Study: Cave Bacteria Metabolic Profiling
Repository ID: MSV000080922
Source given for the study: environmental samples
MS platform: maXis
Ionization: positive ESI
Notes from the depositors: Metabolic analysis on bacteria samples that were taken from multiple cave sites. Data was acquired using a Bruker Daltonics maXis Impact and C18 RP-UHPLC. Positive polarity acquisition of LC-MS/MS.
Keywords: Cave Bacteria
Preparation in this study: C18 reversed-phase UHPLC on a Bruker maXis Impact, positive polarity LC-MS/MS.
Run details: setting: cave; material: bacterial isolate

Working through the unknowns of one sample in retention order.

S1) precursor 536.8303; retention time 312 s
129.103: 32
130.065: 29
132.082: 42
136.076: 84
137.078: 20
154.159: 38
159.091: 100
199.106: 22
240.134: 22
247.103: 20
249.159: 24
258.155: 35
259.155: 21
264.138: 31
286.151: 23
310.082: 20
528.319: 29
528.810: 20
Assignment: By mass alone: 154.159 C10H20N+. Formula: undetermined. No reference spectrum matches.

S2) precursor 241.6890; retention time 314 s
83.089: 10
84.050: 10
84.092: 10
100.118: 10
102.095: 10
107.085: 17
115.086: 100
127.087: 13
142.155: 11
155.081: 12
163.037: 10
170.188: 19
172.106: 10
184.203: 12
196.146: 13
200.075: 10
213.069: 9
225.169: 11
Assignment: Formula: undetermined. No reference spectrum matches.

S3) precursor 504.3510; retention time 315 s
84.044: 7 <C4H6NO+>
84.082: 6 <C5H10N+>
86.096: 7 <C5H12N+>
101.072: 10 <C4H9N2O+>
102.054: 6 <C4H8NO2+>
106.051: 6 <C3H8NO3+>
110.071: 15 <C5H8N3+>
116.071: 12 <C5H10NO2+>
123.119: 8 <C9H15+>
129.099: 12
155.117: 7
169.132: 7
212.164: 7
214.160: 8 <C15H20N+>
272.136: 7
343.188: 6 <C19H28NaO4+>
442.261: 8
504.350: 100 <precursor>
Assignment: C25H47N5NaO4+; most likely C25H47N5O4 as [M+Na]+. No structure assigned. This ion alone may not settle the call.

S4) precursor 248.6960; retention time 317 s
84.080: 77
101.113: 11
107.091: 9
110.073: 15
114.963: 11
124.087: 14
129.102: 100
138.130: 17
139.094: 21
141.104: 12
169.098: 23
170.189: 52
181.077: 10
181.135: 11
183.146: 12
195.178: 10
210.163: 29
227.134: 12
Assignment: Formula: undetermined. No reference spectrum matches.

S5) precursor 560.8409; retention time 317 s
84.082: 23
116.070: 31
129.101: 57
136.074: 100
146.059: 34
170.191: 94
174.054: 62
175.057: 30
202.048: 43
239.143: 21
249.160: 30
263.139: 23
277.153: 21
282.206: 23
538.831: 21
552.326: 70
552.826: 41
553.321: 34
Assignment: By mass alone: 170.191 C11H24N+, 116.070 C5H10NO2+, 84.082 C5H10N+. Formula: undetermined. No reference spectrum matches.

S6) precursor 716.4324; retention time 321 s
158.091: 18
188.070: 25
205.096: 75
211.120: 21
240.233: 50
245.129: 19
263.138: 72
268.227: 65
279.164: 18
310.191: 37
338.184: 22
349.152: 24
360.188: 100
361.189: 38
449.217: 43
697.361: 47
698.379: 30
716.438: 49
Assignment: Tentative formulas, best first: C35H62N3O12+, score 0.12. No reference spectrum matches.

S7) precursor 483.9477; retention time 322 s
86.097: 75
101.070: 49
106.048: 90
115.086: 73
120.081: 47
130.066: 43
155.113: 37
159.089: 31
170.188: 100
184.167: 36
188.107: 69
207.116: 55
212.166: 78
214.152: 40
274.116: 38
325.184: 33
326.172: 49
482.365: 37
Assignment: By mass alone: 115.086 C5H11N2O+, 101.070 C4H9N2O+, 86.097 C5H12N+. Formula: undetermined. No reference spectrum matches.

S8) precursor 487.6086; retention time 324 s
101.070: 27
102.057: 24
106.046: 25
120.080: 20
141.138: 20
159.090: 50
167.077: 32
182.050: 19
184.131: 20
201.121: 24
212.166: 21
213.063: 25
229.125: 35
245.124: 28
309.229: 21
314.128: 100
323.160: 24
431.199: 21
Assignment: By mass alone: 141.138 C8H17N2+, 102.057 C4H8NO2+, 101.070 C4H9N2O+. Formula: undetermined. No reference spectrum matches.
